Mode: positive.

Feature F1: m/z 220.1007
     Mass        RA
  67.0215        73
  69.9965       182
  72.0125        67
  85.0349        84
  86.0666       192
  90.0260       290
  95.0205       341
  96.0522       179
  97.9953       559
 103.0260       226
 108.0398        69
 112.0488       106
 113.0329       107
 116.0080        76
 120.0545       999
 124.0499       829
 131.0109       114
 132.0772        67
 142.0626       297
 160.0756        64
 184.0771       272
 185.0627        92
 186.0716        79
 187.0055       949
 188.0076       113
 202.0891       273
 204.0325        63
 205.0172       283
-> Mass differences fit H2O to 202.0891. No confident formula. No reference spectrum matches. Observed at 0.7 min.

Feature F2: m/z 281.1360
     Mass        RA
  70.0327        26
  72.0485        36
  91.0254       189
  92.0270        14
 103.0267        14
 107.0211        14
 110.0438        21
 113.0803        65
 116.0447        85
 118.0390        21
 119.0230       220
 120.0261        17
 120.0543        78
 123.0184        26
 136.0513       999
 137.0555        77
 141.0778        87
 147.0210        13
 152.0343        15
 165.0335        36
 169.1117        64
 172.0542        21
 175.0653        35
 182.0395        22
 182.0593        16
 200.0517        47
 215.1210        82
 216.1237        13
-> Ion formula probably C11H17N6O3+. Observed at 0.7 min.
Peak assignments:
  116.0447 C3H6N3O2+
  136.0513 C6H6N3O+
  141.0778 C5H9N4O+

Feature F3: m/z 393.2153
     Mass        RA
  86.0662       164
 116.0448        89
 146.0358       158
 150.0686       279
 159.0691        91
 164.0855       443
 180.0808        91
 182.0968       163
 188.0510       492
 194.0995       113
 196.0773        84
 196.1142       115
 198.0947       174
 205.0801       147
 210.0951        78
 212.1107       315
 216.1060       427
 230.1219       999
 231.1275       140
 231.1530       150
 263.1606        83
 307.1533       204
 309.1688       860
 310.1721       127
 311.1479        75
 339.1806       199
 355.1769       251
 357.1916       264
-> No confident formula. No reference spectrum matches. Observed at 0.8 min.

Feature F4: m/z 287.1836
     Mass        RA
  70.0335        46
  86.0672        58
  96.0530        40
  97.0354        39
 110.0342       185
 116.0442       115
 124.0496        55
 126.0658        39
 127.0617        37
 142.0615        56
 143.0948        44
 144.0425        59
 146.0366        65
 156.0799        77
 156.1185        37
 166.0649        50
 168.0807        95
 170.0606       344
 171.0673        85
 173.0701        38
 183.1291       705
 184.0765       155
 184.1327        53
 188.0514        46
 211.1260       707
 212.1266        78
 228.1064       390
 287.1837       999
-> By mass alone: 126.0658 C5H8N3O+, 110.0342 C4H4N3O+. No confident formula. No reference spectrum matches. Observed at 0.9 min.

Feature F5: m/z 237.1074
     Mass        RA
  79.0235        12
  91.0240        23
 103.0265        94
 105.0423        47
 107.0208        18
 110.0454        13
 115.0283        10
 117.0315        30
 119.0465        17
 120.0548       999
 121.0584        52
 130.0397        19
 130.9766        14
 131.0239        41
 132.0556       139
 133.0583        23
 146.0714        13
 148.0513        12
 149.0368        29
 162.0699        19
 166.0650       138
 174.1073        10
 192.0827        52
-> By mass alone: 132.0556 C7H6N3+, 120.0548 C6H6N3+. No confident formula. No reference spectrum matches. Observed at 1.0 min.

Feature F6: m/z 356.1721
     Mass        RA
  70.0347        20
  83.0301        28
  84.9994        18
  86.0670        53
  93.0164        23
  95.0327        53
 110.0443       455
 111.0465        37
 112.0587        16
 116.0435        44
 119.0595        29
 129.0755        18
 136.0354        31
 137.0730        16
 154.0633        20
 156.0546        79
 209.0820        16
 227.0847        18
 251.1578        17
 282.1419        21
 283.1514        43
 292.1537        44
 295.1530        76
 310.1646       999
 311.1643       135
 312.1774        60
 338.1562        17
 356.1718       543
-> Mass differences fit CH2O2 to 310.1646. Ranked ion formulas (unconfirmed): C17H26NO7+, score 0.72. Under C17H26NO7+: main product ions: 310.1646 C16H24NO5+, 295.1530 C16H23O5+, 292.1537 C16H22NO4+, 110.0443 C2H8NO4+. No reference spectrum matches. Observed at 1.0 min.

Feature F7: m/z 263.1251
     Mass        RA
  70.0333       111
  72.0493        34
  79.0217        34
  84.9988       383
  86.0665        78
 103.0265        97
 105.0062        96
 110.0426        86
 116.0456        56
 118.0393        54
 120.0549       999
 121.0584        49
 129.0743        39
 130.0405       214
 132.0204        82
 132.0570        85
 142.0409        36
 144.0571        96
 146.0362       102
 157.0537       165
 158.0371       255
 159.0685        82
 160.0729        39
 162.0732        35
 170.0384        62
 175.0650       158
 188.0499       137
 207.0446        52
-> By mass alone: 120.0549 C6H6N3+, 118.0393 C6H4N3+. No confident formula. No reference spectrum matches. Observed at 1.3 min.

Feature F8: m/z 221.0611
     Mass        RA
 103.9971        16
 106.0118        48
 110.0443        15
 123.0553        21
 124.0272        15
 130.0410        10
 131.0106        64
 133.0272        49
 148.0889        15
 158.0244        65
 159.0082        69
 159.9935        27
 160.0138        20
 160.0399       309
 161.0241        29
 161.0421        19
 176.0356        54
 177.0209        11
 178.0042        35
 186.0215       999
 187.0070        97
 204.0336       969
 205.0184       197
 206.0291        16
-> Likely calcium adduct ion: CaC6H16N3OCl+. Observed at 1.4 min.

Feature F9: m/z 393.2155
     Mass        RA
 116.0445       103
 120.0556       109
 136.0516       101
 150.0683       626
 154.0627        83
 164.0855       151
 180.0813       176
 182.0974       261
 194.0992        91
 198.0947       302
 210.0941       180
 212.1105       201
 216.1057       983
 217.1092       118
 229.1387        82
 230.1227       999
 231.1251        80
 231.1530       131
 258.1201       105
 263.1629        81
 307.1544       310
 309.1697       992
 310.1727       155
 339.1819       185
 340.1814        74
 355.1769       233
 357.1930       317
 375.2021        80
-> Mass differences fit 2 H2O to 357.1930, 3 H2O to 339.1819. By mass alone: 120.0556 C6H6N3+. No confident formula. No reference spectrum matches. Observed at 1.4 min.

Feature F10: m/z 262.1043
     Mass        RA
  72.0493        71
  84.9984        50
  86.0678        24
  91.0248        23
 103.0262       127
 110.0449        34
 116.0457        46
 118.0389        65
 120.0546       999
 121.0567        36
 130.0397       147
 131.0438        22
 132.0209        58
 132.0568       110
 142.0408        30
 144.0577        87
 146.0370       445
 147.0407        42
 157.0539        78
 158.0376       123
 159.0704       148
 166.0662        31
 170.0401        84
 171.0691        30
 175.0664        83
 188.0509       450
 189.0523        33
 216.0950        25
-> Ion formula probably C10H12N7O2+. Observed at 1.7 min.

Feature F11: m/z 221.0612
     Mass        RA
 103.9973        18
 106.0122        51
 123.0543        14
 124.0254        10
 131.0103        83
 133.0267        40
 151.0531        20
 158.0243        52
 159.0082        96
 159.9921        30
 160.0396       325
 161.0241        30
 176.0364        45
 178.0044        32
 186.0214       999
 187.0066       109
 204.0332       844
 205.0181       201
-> Likely calcium adduct ion: CaC6H16N3OCl+. Observed at 1.9 min.

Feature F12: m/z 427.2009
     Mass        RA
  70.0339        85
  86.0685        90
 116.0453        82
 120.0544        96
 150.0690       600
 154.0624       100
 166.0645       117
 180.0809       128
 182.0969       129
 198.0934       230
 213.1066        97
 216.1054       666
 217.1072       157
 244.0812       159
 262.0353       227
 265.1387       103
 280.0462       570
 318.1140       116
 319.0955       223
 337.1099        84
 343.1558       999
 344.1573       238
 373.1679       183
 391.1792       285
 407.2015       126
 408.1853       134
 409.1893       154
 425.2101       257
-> Mass differences fit H2O to 409.1893, 2 H2O to 391.1792, 3 H2O to 373.1679. No confident formula. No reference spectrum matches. Observed at 2.1 min.

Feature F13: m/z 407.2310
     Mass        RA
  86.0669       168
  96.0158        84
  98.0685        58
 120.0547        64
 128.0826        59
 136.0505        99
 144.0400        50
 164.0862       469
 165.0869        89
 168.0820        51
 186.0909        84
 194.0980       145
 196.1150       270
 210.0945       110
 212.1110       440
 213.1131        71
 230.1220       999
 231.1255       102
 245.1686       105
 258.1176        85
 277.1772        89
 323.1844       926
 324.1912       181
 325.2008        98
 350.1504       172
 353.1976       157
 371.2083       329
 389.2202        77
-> Mass differences fit 2 H2O to 371.2083, 3 H2O to 353.1976. No confident formula. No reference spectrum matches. Observed at 2.1 min.

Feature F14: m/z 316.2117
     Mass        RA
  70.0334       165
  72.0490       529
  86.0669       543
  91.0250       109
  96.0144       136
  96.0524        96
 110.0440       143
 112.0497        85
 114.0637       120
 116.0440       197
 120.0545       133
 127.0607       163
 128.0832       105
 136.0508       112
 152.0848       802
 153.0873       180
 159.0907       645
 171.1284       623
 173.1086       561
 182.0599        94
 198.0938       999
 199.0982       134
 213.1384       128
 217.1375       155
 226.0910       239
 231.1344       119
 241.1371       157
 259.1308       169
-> By mass alone: 112.0497 C4H6N3O+. No confident formula. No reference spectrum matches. Observed at 2.2 min.

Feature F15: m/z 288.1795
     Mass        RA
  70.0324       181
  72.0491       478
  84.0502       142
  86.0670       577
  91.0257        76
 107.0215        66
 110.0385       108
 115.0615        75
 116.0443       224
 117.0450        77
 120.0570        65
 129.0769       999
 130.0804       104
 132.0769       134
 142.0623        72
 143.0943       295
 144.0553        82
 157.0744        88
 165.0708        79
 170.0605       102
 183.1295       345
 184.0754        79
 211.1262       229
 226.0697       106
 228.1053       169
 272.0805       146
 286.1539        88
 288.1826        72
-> No confident formula. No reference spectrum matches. Observed at 2.2 min.

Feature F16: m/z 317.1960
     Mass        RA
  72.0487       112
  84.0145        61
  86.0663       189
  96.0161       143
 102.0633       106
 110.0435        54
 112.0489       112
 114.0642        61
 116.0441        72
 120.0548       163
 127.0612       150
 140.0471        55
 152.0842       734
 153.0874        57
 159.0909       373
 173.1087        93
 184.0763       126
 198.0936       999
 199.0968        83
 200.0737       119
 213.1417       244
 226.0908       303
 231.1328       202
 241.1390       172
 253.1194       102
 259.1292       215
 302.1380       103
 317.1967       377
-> By mass alone: 159.0909 C10H11N2+, 120.0548 C6H6N3+. Often a marker: 159.0909 (tryptophan immonium); isomers are possible. No confident formula. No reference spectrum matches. Observed at 2.3 min.

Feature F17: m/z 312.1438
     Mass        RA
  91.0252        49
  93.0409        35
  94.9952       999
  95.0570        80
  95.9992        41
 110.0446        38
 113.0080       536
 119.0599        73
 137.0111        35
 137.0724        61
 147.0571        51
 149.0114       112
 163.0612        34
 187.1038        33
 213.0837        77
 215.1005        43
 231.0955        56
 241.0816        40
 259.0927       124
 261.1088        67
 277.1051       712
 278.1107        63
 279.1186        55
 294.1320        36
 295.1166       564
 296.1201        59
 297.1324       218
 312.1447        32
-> Mass differences fit NH3 to 295.1166, H2O + NH3 to 277.1051. By mass alone: 119.0599 C7H7N2+. Ranked ion formulas (unconfirmed): C19H22NOS+, score 0.15. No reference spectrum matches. Observed at 2.6 min.

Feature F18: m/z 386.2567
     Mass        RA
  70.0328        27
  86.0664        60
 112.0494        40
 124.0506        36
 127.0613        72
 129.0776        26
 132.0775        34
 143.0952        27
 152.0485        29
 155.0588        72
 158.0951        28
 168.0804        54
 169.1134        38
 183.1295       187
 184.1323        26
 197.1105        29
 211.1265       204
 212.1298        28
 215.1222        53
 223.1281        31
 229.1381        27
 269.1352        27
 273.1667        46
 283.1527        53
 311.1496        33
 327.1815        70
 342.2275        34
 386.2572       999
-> Mass differences fit C3H9N to 327.1815. No confident formula. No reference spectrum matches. Observed at 2.6 min.

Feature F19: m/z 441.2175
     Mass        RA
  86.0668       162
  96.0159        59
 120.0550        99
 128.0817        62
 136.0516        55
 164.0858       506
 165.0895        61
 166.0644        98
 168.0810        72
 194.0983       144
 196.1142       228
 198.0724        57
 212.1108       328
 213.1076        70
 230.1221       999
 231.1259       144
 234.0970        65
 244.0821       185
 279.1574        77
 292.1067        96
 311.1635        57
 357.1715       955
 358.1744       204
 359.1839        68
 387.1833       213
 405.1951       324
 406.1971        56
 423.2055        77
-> Mass differences fit 2 H2O to 405.1951, 3 H2O to 387.1833. By mass alone: 128.0817 C5H10N3O+, 120.0550 C6H6N3+. No confident formula. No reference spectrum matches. Observed at 2.6 min.

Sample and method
Source: Collybia cirrhata
Mass spectrometer: impact HD
Material: mushroom fruiting body tissue
Extract: methanol
Setting: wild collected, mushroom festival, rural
Title: Mount Pisgah Mushrooms 2019 Samples
Tags: Mushrooms, Mount Pisgah
Accession: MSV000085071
